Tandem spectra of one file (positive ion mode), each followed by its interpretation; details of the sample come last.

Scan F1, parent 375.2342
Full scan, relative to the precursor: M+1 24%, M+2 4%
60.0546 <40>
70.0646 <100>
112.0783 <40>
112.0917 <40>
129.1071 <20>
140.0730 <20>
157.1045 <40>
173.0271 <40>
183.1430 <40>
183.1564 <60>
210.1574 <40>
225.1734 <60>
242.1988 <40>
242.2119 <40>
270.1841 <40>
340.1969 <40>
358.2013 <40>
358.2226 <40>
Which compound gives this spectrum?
Neutral losses: H2O + NH3 to 340.1969. Low-mass fragments fit 70.0646 C4H8N+. Commonly read as 70.0646 (proline immonium), though other structures fit. No formula scored well. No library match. It comes off at 348 s.

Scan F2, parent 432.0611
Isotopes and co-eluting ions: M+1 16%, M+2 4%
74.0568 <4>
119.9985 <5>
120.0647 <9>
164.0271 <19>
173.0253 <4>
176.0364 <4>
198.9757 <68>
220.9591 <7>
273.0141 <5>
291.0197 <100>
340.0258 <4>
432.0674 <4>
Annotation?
Low-mass fragments fit 120.0647 C4H10NO3+. Ranked ion formulas (unconfirmed): C15H19N3O8PS+ (score 0.09, explains 91%). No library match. It comes off at 348 s.

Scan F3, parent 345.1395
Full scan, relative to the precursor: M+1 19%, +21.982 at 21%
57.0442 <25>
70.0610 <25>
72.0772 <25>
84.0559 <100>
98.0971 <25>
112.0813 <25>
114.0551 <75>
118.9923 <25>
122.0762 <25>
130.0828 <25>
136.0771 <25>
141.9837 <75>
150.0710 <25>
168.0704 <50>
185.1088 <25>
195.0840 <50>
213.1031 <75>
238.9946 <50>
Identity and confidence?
Low-mass fragments fit 114.0551 C5H8NO2+, 98.0971 C6H12N+, 57.0442 C2H5N2+. No formula scored well. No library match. It comes off at 351 s.

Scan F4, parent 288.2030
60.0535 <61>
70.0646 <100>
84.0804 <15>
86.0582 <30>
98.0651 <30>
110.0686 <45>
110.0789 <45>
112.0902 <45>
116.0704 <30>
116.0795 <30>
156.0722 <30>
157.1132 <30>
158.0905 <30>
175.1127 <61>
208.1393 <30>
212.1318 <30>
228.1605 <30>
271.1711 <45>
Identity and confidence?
Tentatively CCC(C)C(NC(=O)C(N)CCCN=C(N)N)C(=O)O or a related isomer (C12H25N5O3, [M+H]+). Some main peaks are unassigned, so the spectrum may be mixed. It comes off at 353 s.

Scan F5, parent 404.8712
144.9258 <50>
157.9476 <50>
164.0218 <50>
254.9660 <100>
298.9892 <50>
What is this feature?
Reads as inorganic or metal-containing ion. Estimated probability 0.65. The spectrum may be mixed. It comes off at 359 s.

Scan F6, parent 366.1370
85.0225 <17>
96.0468 <33>
138.0531 <100>
141.9889 <17>
144.0610 <17>
168.0615 <33>
168.0779 <50>
185.0402 <17>
186.0739 <17>
203.0620 <17>
204.0464 <17>
204.0645 <33> (C11H10NO3+)
234.0223 <17> (C7H8NO8+)
234.0374 <17>
330.1844 <17>
Annotation?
Ion formula probably C14H24NO10+. Class: Organooxygen compounds. Estimated probability 0.90. The spectrum may be mixed. It comes off at 360 s.

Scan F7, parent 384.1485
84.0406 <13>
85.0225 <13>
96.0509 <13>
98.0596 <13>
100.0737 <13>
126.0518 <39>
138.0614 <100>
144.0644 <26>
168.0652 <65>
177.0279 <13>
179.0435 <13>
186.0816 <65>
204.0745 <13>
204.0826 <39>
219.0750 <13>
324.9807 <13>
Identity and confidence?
The ion is C14H26NO11+. This scan alone may not settle the call. Some main peaks are unassigned, so the spectrum may be mixed. It comes off at 360 s.

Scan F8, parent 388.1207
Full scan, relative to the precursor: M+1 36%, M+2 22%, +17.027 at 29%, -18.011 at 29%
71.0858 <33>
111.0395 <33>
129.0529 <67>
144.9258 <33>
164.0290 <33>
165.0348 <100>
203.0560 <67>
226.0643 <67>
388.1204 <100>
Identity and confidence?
The ion is C14H23NNaO10+. Another ion of the same compound would help confirm this. It comes off at 360 s.

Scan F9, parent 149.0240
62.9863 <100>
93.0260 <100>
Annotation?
Ion formula probably C8H5O3+. May be an in-source fragment. Some main peaks are unassigned, so the spectrum may be mixed. It comes off at 362 s.

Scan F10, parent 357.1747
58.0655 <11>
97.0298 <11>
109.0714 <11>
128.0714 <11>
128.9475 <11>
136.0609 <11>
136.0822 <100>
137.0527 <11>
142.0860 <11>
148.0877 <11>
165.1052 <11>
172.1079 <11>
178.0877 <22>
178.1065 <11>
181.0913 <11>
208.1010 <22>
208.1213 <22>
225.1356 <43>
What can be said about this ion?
Low-mass fragments fit 128.0714 C6H10NO2+, 58.0655 C3H8N+. No formula scored well. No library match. It comes off at 365 s.

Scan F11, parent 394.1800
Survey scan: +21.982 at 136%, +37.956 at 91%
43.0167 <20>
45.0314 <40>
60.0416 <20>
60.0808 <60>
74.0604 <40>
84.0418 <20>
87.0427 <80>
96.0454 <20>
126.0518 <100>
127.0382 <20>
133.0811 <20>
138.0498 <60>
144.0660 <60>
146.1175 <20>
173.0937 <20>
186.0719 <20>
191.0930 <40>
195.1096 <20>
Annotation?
Low-mass fragments fit 96.0454 C5H6NO+, 87.0427 C4H7O2+, 74.0604 C3H8NO+, 60.0808 C3H10N+, 43.0167 C2H3O+. No formula scored well. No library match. It comes off at 367 s.

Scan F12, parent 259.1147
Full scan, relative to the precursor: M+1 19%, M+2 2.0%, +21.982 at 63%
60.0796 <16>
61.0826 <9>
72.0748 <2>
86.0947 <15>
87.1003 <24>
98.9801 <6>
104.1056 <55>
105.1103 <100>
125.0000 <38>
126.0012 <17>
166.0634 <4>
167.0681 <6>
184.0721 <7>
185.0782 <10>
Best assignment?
Ion formula probably C8H21NO6P+. What was isolated is the M+1 isotope of that ion. It comes off at 371 s.

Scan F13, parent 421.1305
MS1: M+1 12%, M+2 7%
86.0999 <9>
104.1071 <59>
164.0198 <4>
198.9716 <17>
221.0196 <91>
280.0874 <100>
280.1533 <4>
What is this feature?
Low-mass fragments fit 104.1071 C5H14NO+. Commonly read as 104.1071 (choline), though other structures fit. No formula scored well. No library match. It comes off at 372 s.

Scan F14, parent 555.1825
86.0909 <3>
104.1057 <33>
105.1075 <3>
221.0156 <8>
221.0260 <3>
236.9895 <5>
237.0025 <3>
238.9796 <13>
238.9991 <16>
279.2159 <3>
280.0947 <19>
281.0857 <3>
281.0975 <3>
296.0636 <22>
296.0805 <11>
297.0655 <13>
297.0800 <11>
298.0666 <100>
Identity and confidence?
Low-mass fragments fit 104.1057 C5H14NO+. Commonly read as 104.1057 (choline), though other structures fit. Ranked ion formulas (unconfirmed): C24H31N2O13+ (score 0.30, explains 95%). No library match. It comes off at 375 s.

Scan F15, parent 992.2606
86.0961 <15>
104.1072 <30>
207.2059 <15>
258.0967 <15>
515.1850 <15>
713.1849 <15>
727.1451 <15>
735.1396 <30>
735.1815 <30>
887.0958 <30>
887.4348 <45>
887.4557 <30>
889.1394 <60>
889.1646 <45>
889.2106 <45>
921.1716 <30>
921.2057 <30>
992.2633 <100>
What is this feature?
Low-mass fragments fit 104.1072 C5H14NO+, 86.0961 C5H12N+. Commonly read as 104.1072 (choline), 86.0961 (leucine or isoleucine immonium), though other structures fit. No formula scored well. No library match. It comes off at 376 s.

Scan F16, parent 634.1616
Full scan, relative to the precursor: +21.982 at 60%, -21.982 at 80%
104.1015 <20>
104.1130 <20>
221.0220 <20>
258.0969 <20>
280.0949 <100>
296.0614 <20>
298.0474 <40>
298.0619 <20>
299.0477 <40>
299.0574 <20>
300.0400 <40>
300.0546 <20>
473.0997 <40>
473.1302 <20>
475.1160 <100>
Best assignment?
Ranked ion formulas (unconfirmed): C25H32NO18+ (score 0.43, explains 90%). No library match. It comes off at 379 s.

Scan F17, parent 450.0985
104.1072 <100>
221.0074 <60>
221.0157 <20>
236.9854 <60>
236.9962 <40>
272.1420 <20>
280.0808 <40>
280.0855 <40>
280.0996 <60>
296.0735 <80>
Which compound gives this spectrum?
Low-mass fragments fit 104.1072 C5H14NO+. Commonly read as 104.1072 (choline), though other structures fit. Ranked ion formulas (unconfirmed): C19H20N3O8S+ (score 0.16, explains 100%). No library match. It comes off at 380 s.

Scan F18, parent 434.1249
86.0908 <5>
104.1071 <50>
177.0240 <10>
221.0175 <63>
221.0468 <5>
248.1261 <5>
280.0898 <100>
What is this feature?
Low-mass fragments fit 104.1071 C5H14NO+. Commonly read as 104.1071 (choline), though other structures fit. Ranked ion formulas (unconfirmed): C15H25NNaO12+ (score 0.26, explains 94%). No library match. It comes off at 380 s.

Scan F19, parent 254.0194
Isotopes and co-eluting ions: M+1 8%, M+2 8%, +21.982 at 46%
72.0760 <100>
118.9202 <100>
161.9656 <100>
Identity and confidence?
The ion is C5H14KNO6P+. Another ion of the same compound would help confirm this. Some main peaks are unassigned, so the spectrum may be mixed. It comes off at 386 s.

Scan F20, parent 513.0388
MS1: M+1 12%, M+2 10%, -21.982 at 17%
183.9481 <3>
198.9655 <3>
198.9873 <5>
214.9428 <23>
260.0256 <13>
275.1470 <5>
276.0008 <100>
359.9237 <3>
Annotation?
Ranked ion formulas (unconfirmed): C12H20N4NaO13P2+ (score 0.63, explains 93%). Top candidate: [M+Na]+ of C12H20N4O13P2. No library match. It comes off at 386 s.

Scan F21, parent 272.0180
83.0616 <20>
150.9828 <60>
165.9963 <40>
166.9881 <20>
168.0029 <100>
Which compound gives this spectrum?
Ranked ion formulas (unconfirmed): C8H11NNaO6S+ (score 0.08, explains 86%). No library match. It comes off at 392 s.

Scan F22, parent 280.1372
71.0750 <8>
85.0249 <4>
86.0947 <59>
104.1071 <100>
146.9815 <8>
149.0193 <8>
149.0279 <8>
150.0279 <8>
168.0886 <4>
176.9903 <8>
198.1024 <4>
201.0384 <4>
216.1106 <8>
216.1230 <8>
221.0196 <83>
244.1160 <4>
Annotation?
Neutral losses: C6H8O6 to 104.1071. Low-mass fragments fit 104.1071 C5H14NO+. Commonly read as 104.1071 (choline), though other structures fit. No formula scored well. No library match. The spectrum may be mixed. It comes off at 395 s.

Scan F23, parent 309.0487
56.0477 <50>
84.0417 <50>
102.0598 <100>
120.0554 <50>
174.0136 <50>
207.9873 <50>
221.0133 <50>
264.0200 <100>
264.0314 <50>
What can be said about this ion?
[M+H]+ of C9H13N2O8P; best candidate, uncertain: NC(CCP(=O)(O)C(O)c1ccc([N+](=O)[O-])o1)C(=O)O. The spectrum may be mixed. It comes off at 395 s.

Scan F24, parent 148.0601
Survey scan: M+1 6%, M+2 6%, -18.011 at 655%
56.0498 <40> (C3H6N+ loss of C2H4O4)
74.0011 <20>
84.0430 <100> (C4H6NO+ loss of CH2O2 + H2O)
What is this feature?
The ion is C5H10NO4+. May be an in-source fragment. Estimated probability 0.92. It comes off at 396 s.

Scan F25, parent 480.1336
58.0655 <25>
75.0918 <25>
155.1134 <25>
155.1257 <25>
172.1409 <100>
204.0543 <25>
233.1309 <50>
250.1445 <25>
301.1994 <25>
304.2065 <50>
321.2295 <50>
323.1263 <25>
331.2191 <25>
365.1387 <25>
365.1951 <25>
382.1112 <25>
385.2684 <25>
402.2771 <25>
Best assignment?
Low-mass fragments fit 75.0918 C3H11N2+, 58.0655 C3H8N+. No formula scored well. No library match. The spectrum may be mixed. It comes off at 398 s.

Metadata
Species: Homo sapiens
Acquired on: ABI Sciex 6600 TripleTOF
Sample metadata: strain: PLC/PRF/5 (PLC) hepatocellular carcinoma cell line; material: Cultured cells; genotype: circLARP2 knockout; chromatography: HILIC; ACQUITY UPLC BEH Amide (100 x 2.1mm,1.7um)
Dataset: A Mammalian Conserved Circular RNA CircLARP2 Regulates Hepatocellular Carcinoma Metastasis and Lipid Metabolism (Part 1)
